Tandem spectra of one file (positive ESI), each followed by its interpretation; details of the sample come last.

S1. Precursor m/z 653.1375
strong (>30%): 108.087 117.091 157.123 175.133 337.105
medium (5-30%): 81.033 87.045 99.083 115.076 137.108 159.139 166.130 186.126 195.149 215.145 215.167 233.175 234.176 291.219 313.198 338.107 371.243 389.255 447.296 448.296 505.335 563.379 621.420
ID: By mass alone: 159.139 C9H19O2+, 137.108 C8H13N2+, 87.045 C4H7O2+. RT = 677 s

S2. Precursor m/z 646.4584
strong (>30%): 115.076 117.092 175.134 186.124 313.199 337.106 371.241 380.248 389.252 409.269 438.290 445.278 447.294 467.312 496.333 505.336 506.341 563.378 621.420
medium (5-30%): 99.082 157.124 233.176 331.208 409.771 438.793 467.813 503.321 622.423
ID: By mass alone: 157.124 C9H17O2+, 117.092 C6H13O2+, 115.076 C6H11O2+. RT = 655 s

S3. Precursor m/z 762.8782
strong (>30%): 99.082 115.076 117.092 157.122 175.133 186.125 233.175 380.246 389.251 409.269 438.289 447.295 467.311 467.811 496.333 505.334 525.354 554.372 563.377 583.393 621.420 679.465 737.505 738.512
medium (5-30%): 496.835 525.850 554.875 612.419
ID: By mass alone: 99.082 C6H11O+. RT = 654 s

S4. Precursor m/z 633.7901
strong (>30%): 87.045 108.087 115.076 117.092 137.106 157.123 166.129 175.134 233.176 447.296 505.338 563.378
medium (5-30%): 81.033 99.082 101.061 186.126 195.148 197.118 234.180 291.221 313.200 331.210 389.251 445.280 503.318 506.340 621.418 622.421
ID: By mass alone: 157.123 C9H17O2+, 117.092 C6H13O2+, 101.061 C5H9O2+, 87.045 C4H7O2+. RT = 660 s

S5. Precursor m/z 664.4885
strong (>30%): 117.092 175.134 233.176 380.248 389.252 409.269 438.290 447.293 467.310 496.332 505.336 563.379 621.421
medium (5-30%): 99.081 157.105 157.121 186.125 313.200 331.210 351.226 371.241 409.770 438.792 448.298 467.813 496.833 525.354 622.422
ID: Not annotated. RT = 676 s

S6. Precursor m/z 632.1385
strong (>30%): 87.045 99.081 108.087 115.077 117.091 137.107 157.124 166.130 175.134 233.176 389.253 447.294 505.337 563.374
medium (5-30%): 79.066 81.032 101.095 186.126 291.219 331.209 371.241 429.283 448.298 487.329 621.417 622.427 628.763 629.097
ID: By mass alone: 157.124 C9H17O2+, 137.107 C8H13N2+, 115.077 C6H11O2+, 99.081 C6H11O+, 87.045 C4H7O2+. RT = 665 s

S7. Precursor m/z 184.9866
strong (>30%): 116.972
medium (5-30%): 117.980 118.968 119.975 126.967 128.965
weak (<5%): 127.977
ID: Reads as inorganic or metal-containing ion. Confidence 0.80. RT = 652 s

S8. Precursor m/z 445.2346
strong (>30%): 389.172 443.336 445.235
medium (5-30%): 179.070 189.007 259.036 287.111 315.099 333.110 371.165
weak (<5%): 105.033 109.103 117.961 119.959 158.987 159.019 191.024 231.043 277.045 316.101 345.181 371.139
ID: Losses from the precursor: C4H8 to 389.172. Best ion formula, uncertain: C20H39NaO7P+. RT = 669 s

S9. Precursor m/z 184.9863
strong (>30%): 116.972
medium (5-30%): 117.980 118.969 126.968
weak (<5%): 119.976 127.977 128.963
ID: Reads as inorganic or metal-containing ion. Confidence 0.80. RT = 661 s

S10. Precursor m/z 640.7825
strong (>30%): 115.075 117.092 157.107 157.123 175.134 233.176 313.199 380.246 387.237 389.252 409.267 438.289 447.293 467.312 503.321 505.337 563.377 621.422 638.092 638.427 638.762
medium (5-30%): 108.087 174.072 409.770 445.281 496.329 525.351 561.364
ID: No annotation. RT = 656 s

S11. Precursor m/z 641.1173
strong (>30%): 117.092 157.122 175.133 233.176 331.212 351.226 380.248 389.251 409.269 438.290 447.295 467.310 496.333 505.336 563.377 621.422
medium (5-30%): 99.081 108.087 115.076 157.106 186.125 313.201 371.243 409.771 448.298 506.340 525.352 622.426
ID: By mass alone: 115.076 C6H11O2+. RT = 662 s

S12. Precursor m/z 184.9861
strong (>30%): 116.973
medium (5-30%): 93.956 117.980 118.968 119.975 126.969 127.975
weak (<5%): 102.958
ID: Reads as inorganic or metal-containing ion. Confidence 0.80. RT = 662 s

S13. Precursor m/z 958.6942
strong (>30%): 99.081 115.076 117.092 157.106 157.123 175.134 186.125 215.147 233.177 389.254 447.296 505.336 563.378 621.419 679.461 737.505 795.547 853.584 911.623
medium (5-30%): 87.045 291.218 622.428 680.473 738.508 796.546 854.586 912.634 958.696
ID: By mass alone: 99.081 C6H11O+, 87.045 C4H7O2+. RT = 664 s

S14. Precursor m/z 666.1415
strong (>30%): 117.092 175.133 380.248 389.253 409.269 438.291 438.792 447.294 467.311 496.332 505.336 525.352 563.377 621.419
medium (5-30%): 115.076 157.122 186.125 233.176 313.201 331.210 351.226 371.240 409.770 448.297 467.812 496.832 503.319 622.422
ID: By mass alone: 117.092 C6H13O2+, 115.076 C6H11O2+. RT = 673 s

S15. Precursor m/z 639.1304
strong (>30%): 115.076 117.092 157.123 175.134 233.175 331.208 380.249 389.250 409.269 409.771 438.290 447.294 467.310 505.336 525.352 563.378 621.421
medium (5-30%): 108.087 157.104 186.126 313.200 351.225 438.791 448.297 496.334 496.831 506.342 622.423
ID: By mass alone: 157.123 C9H17O2+, 117.092 C6H13O2+. RT = 660 s

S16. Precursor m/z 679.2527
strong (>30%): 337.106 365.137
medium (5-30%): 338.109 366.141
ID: Ranked ion formulas (unconfirmed): C40H39O10+, score 0.26. RT = 667 s

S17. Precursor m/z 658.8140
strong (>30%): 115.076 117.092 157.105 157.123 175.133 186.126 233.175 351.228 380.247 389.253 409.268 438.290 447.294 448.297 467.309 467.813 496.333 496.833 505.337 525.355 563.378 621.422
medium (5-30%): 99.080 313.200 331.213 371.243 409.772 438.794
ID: By mass alone: 117.092 C6H13O2+, 115.076 C6H11O2+. RT = 677 s

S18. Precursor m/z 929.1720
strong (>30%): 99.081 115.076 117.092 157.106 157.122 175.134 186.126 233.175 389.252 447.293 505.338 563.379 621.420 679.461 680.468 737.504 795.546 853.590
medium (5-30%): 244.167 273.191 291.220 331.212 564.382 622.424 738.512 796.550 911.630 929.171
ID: By mass alone: 115.076 C6H11O2+. RT = 647 s

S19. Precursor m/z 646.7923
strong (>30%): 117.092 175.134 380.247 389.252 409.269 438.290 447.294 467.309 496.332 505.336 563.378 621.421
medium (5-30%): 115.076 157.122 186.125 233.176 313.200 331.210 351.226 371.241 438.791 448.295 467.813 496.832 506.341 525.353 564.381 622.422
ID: By mass alone: 115.076 C6H11O2+. RT = 658 s

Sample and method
Species: Homo sapiens
Acquired on: maXis
Preparation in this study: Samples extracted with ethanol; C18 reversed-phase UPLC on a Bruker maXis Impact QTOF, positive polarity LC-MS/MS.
Method: C18 RP-UPLC maXis Impact positive mode
Clinical group: healthy late preterm infant
